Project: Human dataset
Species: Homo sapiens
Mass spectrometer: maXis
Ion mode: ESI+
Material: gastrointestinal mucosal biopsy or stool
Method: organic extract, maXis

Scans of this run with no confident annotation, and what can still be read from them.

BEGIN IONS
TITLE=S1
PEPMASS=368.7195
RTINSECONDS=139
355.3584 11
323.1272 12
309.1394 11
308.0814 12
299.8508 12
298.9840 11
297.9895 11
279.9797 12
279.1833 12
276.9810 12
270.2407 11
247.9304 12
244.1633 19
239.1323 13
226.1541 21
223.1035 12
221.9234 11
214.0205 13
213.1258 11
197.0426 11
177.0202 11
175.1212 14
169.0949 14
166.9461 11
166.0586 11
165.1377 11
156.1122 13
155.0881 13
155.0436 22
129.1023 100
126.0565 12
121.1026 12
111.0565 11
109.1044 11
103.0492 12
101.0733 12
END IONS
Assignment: Small ions: 165.1377 C10H17N2+, 156.1122 C7H14N3O+, 129.1023 C6H13N2O+, 103.0492 C3H7N2O2+. No formula scored well. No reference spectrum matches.

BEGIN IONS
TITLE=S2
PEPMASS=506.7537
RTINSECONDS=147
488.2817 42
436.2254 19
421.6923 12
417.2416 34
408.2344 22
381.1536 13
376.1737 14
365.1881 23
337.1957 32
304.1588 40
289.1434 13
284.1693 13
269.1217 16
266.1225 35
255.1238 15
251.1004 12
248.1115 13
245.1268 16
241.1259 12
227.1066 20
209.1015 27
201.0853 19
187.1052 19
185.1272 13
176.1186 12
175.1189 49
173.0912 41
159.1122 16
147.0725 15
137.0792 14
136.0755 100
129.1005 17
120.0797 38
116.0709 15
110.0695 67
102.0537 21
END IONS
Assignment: Small ions: 173.0912 C7H13N2O3+, 159.1122 C7H15N2O2+, 136.0755 C8H10NO+, 120.0797 C8H10N+, 116.0709 C5H10NO2+. No formula scored well. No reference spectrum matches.

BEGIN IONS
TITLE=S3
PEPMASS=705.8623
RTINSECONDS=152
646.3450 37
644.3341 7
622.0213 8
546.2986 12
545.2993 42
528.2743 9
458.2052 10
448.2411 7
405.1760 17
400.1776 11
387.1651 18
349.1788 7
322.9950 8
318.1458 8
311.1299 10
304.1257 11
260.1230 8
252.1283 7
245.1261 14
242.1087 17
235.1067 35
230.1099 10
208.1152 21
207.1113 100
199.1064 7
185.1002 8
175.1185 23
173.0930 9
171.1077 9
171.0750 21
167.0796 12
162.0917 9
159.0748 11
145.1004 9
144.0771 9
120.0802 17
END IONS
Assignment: Small ions: 171.0750 C7H11N2O3+, 145.1004 C11H13+, 120.0802 C8H10N+. No formula scored well. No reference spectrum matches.

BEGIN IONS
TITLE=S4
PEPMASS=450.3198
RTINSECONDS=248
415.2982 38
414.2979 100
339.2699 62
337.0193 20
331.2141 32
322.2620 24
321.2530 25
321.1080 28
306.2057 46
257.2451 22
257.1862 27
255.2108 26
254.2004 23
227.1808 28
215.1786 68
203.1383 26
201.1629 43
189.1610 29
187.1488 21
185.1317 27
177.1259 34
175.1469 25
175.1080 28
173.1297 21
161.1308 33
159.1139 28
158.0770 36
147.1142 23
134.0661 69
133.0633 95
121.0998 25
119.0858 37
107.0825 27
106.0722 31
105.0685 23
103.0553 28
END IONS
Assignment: Likely Glycoursodeoxycholic acid, CC(CCC(=O)NCC(=O)O)C1CCC2C3C(O)CC4CC(O)CCC4(C)C3CCC12C or a close isomer (C26H43NO5, [M+H]+).

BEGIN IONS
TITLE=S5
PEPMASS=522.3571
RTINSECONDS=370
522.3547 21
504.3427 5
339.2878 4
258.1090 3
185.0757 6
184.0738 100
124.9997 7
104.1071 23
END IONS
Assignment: Composition C26H53NO7P+; not identified further.

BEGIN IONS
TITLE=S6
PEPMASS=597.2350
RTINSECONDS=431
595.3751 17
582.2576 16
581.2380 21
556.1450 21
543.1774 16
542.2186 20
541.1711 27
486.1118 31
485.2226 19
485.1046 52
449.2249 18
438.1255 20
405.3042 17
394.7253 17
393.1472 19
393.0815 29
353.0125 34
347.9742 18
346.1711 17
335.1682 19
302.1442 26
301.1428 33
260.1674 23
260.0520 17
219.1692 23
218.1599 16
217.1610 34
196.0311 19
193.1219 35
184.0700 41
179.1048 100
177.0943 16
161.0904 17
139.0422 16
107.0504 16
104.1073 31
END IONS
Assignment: Precursor loses C4H8 to 541.1711. Small ions: 104.1073 C5H14NO+. No formula scored well. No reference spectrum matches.

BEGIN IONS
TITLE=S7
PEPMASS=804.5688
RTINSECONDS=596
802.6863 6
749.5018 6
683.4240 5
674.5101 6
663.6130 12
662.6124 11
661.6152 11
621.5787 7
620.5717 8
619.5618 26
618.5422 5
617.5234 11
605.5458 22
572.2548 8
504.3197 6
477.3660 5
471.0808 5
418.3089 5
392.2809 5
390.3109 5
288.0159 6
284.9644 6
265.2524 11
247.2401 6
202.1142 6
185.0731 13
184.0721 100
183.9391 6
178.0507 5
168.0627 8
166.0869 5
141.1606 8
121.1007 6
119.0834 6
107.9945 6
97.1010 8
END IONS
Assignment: Small ions: 121.1007 C9H13+, 97.1010 C7H13+. No formula scored well. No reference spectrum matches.

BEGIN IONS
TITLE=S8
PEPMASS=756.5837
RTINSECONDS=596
716.0059 4
617.5848 7 C41H77O3+
615.5302 5 C40H71O4+
548.9218 4
496.3387 4
479.2587 4
473.2534 4
367.9309 5
367.3171 11
365.3001 6
363.2862 6 C23H39O3+
362.2831 6 C26H36N+
351.1147 5
341.3247 4
339.2839 7
338.2708 6
337.2737 24 C21H37O3+
335.3394 5
330.9169 4
322.3439 5
311.1856 5
285.9178 4
231.2828 4
211.0417 4
199.0260 4
185.0753 8
184.0722 100
183.1178 5
168.0627 4
167.0849 4
164.9923 4
163.1032 5
124.9995 13 C2H6O4P+
119.8786 4
98.9821 7
98.0704 4
END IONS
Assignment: Ion formula probably C43H83NO7P+. Estimated probability 0.56.

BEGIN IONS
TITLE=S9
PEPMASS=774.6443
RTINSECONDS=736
774.6425 4 C43H89N3O6P+ (precursor)
771.5012 6
731.4987 3
635.5968 5
634.5934 7
633.5904 14
631.5648 4
629.6103 3
599.5062 3
592.5422 6
591.5441 10
390.3047 3
387.2951 4
385.2784 4
341.3013 3
340.3008 5
339.2942 7
307.3088 4 C20H39N2+
241.1785 3
185.0780 11
184.0748 100
126.0072 3
98.9868 4
END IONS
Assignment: Ion formula probably C43H89N3O6P+. Estimated probability 0.61.

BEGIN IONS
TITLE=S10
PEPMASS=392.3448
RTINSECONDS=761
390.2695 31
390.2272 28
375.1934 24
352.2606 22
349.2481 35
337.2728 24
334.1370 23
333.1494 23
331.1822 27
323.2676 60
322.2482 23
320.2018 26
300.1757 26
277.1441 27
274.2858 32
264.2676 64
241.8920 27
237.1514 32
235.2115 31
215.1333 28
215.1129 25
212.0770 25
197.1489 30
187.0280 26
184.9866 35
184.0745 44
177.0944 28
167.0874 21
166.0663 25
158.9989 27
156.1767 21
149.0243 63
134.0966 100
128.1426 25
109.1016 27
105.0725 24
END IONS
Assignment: Small ions: 134.0966 C9H12N+, 128.1426 C8H18N+, 109.1016 C8H13+. No formula scored well. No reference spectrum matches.
